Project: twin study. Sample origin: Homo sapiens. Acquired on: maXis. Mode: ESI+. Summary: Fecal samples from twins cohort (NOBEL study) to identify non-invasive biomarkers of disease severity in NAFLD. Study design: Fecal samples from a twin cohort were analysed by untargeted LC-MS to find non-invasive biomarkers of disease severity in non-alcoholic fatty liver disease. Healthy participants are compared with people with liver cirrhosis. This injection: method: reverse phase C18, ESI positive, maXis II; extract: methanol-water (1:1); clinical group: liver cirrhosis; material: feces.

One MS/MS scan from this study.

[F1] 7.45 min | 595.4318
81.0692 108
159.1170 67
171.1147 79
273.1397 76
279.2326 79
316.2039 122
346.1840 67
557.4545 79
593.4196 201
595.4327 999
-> Tentative composition C36H60NaO5+. This ion alone may not settle the call.
